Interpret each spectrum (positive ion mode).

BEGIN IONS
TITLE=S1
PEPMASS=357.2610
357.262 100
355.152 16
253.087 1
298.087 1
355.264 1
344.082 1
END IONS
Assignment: Best ion formula, uncertain: C18H38NaO5+. This ion alone may not settle the call. Observed at 418 s.

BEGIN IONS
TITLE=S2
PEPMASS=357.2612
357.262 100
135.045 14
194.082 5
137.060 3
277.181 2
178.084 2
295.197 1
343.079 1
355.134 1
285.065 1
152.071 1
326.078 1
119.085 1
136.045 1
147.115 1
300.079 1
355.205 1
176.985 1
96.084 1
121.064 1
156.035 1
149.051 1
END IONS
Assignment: Ion formula C18H38NaO5+; adduct and structure open. This ion alone may not settle the call. Observed at 412 s.

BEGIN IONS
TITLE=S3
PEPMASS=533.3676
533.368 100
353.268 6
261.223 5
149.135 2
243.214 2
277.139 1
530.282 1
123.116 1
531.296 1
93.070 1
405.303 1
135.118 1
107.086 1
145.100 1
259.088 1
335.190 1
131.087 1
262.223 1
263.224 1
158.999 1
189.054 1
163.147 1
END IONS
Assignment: Low-mass fragments fit 163.147 C12H19+, 123.116 C9H15+, 107.086 C8H11+, 93.070 C7H9+. No formula scored well. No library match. Observed at 416 s.

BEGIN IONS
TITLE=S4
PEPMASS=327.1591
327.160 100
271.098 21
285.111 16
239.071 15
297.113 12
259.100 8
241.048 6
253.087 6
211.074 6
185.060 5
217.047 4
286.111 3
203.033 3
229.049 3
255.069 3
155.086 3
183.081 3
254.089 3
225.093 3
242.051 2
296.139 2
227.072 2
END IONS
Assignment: Ion C20H23O4+, likely [M+H]+ of C20H22O4; structure open. Observed at 417 s.

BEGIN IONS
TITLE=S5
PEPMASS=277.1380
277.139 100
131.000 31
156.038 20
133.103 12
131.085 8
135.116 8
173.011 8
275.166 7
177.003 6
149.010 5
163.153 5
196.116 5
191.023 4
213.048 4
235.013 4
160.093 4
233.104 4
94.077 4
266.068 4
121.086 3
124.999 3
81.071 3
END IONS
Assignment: Low-mass fragments fit 121.086 C5H13O3+. No formula scored well. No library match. Observed at 417 s.

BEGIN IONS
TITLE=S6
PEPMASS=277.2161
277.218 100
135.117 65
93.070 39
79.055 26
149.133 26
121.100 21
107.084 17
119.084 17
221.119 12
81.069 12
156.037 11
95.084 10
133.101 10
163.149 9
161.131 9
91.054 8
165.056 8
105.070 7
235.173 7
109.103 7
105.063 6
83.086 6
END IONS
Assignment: Low-mass fragments fit 149.133 C11H17+, 133.101 C10H13+, 93.070 C7H9+, 91.054 C7H7+, 83.086 C6H11+, 81.069 C6H9+, 79.055 C6H7+. No formula scored well. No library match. Observed at 406 s.

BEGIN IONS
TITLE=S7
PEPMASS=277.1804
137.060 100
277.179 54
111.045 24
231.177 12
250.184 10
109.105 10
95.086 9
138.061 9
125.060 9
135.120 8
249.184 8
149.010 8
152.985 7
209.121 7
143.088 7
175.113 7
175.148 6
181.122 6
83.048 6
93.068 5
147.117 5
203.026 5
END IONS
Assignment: Best ion formula, uncertain: C17H25O3+. Observed at 414 s.
Fragment ions: m/z 83.048 C5H7O+ | m/z 95.086 C7H11+ | m/z 111.045 C6H7O2+ | m/z 125.060 C7H9O2+ | m/z 137.060 C8H9O2+ | m/z 147.117 C11H15+ | m/z 175.148 C13H19+ | m/z 181.122 C11H17O2+ (loss of C6H8O) | m/z 249.184 C16H25O2+ (loss of CO) | m/z 277.179 C17H25O3+ precursor
Candidates for C17H24O3 [M+H]+, with the chance of each: shogaol, CCCCCC=CC(=O)CCc1ccc(O)c(OC)c1: 0.10 | none of these: 0.90

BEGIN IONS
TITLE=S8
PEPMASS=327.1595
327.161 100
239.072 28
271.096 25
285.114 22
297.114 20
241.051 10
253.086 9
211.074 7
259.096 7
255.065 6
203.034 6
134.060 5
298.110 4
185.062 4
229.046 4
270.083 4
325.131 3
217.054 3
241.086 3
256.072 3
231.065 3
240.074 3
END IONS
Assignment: Mass differences fit C4H8 to 271.096, C5H8 to 259.096. No formula scored well. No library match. Observed at 414 s.

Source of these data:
Source: Citrus sinensis
Mass spectrometer: maXis 4G
Preparation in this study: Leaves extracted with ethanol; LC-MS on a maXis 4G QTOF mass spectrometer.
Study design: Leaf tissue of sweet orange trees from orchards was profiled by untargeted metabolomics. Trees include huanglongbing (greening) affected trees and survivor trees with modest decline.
Extract: ethanol
Material: leaf
Method: maXis 4G LC-MS
Title: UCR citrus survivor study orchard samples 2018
